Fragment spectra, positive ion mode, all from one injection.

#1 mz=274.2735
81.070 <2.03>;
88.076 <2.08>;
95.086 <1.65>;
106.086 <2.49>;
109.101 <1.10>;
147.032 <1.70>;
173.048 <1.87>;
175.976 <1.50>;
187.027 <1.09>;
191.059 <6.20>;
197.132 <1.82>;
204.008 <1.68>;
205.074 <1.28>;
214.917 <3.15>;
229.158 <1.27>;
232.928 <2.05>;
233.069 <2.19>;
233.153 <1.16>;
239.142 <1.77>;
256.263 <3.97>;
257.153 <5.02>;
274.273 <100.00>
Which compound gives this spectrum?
Small ions: 106.086 C4H12NO2+. Elutes at 37.0 min.

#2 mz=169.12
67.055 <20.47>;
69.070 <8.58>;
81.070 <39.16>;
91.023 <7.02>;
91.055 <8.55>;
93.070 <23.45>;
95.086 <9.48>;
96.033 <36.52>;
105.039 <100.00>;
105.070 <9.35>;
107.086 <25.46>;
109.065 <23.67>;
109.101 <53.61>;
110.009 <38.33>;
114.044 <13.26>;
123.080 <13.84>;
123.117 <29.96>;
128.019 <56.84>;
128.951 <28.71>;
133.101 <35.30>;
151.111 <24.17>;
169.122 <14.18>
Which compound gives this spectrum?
Small ions: 123.080 C8H11O+, 109.065 C7H9O+, 95.086 C7H11+, 93.070 C7H9+. Elutes at 37.0 min.

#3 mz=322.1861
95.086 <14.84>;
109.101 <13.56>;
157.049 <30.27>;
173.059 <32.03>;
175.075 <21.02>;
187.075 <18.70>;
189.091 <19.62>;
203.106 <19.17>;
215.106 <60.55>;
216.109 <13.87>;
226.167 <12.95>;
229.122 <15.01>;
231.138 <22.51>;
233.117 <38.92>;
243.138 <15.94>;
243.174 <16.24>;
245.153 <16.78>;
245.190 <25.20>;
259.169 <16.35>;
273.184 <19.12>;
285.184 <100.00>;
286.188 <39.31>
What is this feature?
Small ions: 109.101 C8H13+, 95.086 C7H11+. Elutes at 37.0 min.

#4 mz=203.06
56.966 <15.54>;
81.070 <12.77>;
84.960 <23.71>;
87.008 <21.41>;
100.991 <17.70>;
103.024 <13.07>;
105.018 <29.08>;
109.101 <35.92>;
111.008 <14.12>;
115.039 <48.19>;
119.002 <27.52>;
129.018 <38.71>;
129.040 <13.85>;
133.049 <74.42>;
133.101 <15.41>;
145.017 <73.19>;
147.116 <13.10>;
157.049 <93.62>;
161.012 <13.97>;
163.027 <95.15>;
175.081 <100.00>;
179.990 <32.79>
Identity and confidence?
Unassigned. Elutes at 37.0 min.

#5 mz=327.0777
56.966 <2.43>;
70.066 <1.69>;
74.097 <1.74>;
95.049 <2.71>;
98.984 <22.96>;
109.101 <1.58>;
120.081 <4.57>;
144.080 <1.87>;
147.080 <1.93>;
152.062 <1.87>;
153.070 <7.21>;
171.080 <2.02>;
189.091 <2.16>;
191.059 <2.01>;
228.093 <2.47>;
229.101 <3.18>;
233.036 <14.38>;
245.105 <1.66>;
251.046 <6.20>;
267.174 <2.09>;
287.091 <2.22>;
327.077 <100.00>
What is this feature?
Small ions: 171.080 C12H11O+, 144.080 C10H10N+, 120.081 C8H10N+, 109.101 C8H13+, 95.049 C6H7O+. Often a marker: 120.081 (phenylalanine immonium); isomers are possible. Elutes at 37.1 min.

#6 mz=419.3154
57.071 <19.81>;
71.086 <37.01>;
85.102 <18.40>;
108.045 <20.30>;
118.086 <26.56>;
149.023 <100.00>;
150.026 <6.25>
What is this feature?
Small ions: 118.086 C5H12NO2+, 108.045 C6H6NO+. Elutes at 37.1 min.

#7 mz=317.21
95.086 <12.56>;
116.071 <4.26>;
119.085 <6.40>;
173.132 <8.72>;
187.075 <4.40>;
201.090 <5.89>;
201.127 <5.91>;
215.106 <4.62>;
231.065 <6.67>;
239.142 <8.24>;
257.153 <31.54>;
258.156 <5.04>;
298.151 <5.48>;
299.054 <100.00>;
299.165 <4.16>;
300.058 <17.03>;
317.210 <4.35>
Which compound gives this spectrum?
Small ions: 173.132 C13H17+, 119.085 C9H11+, 95.086 C7H11+. Elutes at 37.1 min.

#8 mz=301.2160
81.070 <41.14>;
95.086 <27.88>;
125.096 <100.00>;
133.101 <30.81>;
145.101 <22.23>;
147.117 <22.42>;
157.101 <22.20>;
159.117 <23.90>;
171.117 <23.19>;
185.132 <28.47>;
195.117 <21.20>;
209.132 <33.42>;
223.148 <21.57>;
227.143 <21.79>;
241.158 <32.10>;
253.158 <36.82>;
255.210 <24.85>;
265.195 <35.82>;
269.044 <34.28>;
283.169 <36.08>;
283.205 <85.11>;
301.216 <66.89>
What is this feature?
Small ions: 171.117 C13H15+, 159.117 C12H15+, 157.101 C12H13+, 147.117 C11H15+, 145.101 C11H13+, 133.101 C10H13+, 125.096 C8H13O+, 95.086 C7H11+. Elutes at 37.1 min.

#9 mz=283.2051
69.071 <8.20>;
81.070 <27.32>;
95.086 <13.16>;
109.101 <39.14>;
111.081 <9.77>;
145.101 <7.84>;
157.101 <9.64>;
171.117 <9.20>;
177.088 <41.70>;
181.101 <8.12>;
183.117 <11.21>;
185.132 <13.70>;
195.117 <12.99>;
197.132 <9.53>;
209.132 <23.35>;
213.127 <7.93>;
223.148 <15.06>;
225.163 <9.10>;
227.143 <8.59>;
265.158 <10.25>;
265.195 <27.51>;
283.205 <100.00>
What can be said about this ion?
Small ions: 171.117 C13H15+, 157.101 C12H13+, 145.101 C11H13+, 111.081 C7H11O+, 109.101 C8H13+, 95.086 C7H11+. Elutes at 37.1 min.

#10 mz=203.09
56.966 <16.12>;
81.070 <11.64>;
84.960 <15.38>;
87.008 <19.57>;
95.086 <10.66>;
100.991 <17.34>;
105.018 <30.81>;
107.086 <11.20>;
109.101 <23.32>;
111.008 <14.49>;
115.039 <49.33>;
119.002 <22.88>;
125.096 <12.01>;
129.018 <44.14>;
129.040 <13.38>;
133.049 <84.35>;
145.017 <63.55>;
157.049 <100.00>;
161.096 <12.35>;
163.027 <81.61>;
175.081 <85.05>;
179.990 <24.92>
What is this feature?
Small ions: 157.049 C7H9O4+, 133.049 C5H9O4+, 129.018 C5H5O4+, 125.096 C8H13O+, 115.039 C5H7O3+, 105.018 C3H5O4+, 95.086 C7H11+. Elutes at 37.1 min.

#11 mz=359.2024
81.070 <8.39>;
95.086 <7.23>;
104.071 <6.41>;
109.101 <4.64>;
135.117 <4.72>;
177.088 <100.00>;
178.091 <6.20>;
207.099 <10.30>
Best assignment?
Small ions: 104.071 C4H10NO2+, 95.086 C7H11+. Elutes at 37.1 min.

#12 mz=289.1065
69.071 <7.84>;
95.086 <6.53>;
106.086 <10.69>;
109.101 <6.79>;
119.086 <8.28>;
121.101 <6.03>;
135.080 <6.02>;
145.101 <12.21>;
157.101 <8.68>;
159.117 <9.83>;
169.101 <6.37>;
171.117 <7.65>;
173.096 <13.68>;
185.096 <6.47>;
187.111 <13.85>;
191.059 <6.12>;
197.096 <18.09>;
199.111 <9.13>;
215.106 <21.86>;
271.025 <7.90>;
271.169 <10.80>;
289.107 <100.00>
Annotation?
Small ions: 171.117 C13H15+, 169.101 C13H13+, 159.117 C12H15+, 157.101 C12H13+, 145.101 C11H13+, 135.080 C9H11O+, 119.086 C9H11+, 109.101 C8H13+, 106.086 C4H12NO2+. Elutes at 37.1 min.

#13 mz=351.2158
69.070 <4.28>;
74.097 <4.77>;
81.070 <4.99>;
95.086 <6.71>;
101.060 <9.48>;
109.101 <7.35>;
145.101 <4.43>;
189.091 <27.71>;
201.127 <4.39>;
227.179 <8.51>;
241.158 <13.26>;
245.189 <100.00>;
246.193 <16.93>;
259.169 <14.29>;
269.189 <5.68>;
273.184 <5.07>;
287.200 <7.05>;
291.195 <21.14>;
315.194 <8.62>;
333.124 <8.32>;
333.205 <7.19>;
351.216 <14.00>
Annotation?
Small ions: 109.101 C8H13+, 101.060 C5H9O2+, 95.086 C7H11+. Elutes at 37.1 min.

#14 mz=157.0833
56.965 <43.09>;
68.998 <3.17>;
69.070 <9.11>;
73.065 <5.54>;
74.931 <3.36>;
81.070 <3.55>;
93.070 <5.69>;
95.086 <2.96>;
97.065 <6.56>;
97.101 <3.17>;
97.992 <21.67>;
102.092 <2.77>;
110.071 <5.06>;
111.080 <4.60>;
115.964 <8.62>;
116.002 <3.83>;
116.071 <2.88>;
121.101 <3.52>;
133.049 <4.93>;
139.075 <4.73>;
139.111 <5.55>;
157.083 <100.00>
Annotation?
Small ions: 116.071 C5H10NO2+, 110.071 C5H8N3+. Elutes at 37.1 min.

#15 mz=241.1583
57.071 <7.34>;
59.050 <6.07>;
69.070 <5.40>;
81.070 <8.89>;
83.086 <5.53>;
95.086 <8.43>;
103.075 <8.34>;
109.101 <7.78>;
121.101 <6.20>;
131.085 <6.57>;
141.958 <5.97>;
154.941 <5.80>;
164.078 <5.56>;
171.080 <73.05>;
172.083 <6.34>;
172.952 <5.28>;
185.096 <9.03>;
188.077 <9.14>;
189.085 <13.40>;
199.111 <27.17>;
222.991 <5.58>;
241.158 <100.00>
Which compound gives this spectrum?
Small ions: 171.080 C12H11O+, 131.085 C10H11+, 109.101 C8H13+, 95.086 C7H11+. Elutes at 37.1 min.

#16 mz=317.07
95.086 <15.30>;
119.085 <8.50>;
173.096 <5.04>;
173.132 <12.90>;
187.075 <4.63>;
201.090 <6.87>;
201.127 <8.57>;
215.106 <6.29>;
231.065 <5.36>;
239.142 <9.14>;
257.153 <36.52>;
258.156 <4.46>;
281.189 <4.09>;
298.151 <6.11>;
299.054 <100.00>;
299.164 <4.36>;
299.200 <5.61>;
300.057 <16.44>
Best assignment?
Small ions: 119.085 C9H11+, 95.086 C7H11+. Elutes at 37.2 min.

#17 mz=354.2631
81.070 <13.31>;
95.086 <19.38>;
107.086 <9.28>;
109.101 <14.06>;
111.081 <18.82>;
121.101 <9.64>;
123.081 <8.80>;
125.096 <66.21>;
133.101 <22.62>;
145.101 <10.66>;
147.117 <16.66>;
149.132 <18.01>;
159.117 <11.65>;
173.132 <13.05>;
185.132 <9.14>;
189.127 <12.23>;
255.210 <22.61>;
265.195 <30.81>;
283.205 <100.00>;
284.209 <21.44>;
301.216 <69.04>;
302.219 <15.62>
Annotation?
Small ions: 149.132 C11H17+, 147.117 C11H15+, 145.101 C11H13+, 133.101 C10H13+, 125.096 C8H13O+, 123.081 C8H11O+, 111.081 C7H11O+, 109.101 C8H13+, 107.086 C8H11+, 95.086 C7H11+. Elutes at 37.2 min.

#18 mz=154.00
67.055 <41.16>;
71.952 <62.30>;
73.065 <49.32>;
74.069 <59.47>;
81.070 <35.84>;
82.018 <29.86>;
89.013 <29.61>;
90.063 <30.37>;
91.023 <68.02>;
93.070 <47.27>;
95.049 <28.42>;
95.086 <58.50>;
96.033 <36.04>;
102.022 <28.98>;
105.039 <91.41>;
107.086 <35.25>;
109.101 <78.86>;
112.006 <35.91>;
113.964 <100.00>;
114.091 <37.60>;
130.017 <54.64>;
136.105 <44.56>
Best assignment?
No annotation. Elutes at 37.2 min.

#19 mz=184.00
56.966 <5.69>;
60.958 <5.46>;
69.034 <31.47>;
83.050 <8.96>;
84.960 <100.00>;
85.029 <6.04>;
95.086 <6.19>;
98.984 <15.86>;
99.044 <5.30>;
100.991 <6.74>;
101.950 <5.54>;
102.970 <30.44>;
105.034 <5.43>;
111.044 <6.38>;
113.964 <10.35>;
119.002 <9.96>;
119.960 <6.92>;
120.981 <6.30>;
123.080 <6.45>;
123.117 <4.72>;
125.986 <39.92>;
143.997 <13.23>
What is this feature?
No confident match or formula. Elutes at 37.2 min.

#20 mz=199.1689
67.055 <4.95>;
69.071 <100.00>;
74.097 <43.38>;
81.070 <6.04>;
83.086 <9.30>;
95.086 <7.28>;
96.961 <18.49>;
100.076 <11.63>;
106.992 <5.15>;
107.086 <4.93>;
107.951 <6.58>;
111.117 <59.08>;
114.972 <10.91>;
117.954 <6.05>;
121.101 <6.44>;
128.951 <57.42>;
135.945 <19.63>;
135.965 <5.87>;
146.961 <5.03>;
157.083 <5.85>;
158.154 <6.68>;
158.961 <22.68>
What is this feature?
Small ions: 158.154 C9H20NO+, 111.117 C8H15+, 95.086 C7H11+. Elutes at 37.2 min.

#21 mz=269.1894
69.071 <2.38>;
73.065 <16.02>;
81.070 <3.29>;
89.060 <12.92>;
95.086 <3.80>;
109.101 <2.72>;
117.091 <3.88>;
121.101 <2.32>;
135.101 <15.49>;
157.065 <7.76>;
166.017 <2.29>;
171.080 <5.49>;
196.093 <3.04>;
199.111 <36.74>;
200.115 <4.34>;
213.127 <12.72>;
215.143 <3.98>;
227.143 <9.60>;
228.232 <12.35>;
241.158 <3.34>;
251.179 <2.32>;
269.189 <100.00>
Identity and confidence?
Small ions: 135.101 C6H15O3+, 109.101 C8H13+, 95.086 C7H11+. Elutes at 37.2 min.

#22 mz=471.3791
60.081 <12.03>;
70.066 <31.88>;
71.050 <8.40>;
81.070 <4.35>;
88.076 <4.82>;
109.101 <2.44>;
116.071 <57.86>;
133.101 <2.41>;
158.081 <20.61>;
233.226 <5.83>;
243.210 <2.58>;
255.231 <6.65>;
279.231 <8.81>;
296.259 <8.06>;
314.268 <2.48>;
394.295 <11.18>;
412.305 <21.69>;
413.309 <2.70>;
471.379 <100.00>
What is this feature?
Small ions: 158.081 C7H12NO3+, 116.071 C5H10NO2+, 88.076 C4H10NO+. Elutes at 37.2 min.

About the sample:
Organism: Aspergillus wentii
Acquired on: Q Exactive
Dataset: FAC-MS A terreus
Repository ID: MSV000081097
